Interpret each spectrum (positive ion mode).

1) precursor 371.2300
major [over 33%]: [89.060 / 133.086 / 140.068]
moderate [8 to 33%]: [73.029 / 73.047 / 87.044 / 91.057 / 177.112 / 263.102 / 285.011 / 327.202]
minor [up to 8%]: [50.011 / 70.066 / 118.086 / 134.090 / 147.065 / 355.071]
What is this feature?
[M+H]+ of C16H34O9; best candidate, uncertain: Octaethylene glycol, OCCOCCOCCOCCOCCOCCOCCOCCO. Class: Organooxygen compounds. It comes off at 58 s.
Annotated peaks: 327.202 C14H31O8+ loss of C2H4O; 177.112 C8H17O4+ loss of C8H18O5; 133.086 C6H13O3+; 89.060 C4H9O2+; 87.044 C4H7O2+; 73.029 C3H5O2+
Possible structures for C16H34O9 [M+H]+ (probability): Octaethylene glycol, OCCOCCOCCOCCOCCOCCOCCOCCO: 0.51; something else: 0.49

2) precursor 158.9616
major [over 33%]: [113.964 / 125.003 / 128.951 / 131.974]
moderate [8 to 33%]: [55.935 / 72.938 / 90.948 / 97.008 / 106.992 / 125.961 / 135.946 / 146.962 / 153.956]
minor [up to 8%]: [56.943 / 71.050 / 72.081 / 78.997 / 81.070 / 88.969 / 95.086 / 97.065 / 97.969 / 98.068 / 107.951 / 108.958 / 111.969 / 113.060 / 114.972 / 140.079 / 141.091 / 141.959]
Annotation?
Likely inorganic or metal-containing ion. It comes off at 59 s.

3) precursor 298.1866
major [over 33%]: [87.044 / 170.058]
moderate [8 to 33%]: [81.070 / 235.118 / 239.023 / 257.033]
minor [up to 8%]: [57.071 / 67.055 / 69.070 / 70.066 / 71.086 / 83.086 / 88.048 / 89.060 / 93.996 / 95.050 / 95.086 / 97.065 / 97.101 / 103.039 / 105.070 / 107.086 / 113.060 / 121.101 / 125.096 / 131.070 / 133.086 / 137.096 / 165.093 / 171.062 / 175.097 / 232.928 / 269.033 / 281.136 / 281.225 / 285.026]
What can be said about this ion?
Ion C12H28NO7+, likely [M+NH4]+ of C12H24O7; structure open. It comes off at 61 s.

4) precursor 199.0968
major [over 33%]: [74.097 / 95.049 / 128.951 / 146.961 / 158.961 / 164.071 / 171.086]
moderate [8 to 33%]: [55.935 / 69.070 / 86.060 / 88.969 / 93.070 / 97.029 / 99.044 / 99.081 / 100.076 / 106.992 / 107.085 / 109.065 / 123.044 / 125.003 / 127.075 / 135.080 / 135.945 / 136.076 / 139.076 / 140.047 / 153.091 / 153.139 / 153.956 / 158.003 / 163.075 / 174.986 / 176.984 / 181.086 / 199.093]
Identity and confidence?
Ion C10H15O4+, likely [M+H]+ of C10H14O4; structure open. Much of the strong signal is not assigned to this ion. It comes off at 63 s.

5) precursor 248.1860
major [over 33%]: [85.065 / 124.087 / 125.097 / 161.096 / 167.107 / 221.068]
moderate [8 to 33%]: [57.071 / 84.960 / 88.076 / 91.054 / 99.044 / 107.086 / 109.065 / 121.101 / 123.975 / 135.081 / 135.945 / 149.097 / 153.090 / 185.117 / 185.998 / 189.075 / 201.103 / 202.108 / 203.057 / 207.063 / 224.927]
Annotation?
Ion C12H26NO4+, likely [M+NH4]+ of C12H22O4; structure open. It comes off at 64 s.

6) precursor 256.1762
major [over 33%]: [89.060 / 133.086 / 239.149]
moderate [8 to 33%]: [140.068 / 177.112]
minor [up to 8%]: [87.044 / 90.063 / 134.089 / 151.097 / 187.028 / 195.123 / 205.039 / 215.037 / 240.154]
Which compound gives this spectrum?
[M+NH4]+ of C10H22O6, probably pentaethylene glycol, OCCOCCOCCOCCOCCO. Class: Organooxygen compounds. It comes off at 65 s.
Annotated peaks: 239.149 C10H23O6+ loss of NH3; 195.123 C8H19O5+ (*OCCOCCOCCOCCO); 177.112 C8H17O4+ (*CCOCCOCCOCCO); 151.097 C6H15O4+ (*OCCOCCOCCO); 133.086 C6H13O3+ (*CCOCCOCCO); 89.060 C4H9O2+ (*CCOCCO)
Possible structures for C10H22O6 [M+NH4]+ (probability): pentaethylene glycol, OCCOCCOCCOCCOCCO: 0.89; something else: 0.11

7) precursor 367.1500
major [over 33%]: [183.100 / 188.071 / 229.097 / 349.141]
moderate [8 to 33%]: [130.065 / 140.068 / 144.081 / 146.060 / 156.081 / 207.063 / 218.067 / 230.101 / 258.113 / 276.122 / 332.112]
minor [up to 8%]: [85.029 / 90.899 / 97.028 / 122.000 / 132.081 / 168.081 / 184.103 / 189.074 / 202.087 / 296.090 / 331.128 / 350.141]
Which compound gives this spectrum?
The ion is C17H23N2O7+. A better scan would help confirm this. It comes off at 66 s.
Annotated peaks: 349.141 C17H21N2O6+ loss of H2O; 332.112 C17H18NO6+ loss of H2O + NH3; 331.128 C17H19N2O5+ loss of 2 H2O; 276.122 C15H18NO4+ loss of C2H5NO3; 258.113 C15H16NO3+ loss of C2H7NO4; 229.097 C13H13N2O2+ loss of C4H10O5; 218.067 C8H12NO6+ loss of C9H11NO; 202.087 C12H12NO2+ loss of C5H11NO5; 188.071 C11H10NO2+ loss of C6H13NO5; 168.081 C12H10N+ loss of C5H13NO7; 156.081 C11H10N+; 146.060 C9H8NO+; 144.081 C10H10N+; 132.081 C9H10N+; 130.065 C9H8N+; 85.029 C4H5O2+

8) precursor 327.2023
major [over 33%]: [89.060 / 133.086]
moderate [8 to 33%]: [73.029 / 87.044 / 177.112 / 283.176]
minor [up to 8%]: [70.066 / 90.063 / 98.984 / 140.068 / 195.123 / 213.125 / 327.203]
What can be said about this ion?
[M+H]+ of C14H30O8; best candidate, uncertain: heptaethylene glycol, OCCOCCOCCOCCOCCOCCOCCO. It comes off at 67 s.
Annotated peaks: 327.203 C14H31O8+ precursor; 283.176 C12H27O7+ loss of C2H4O; 177.112 C8H17O4+ loss of C6H14O4; 133.086 C6H13O3+ loss of C8H18O5; 89.060 C4H9O2+; 87.044 C4H7O2+; 73.029 C3H5O2+
Possible structures for C14H30O8 [M+H]+ (probability): heptaethylene glycol, OCCOCCOCCOCCOCCOCCOCCO: 0.59; something else: 0.41

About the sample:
Sample origin: Homo sapiens
Mass spectrometer: Q Exactive
Study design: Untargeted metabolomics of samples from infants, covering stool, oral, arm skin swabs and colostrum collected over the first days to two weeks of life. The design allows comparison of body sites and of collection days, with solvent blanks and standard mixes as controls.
Run details: extract: ethanol-water (9:1); method: C18 reverse phase, positive ESI, Q Exactive; time: day 6; material: feces
Tags: SEED, untargeted metabolomics, fecal
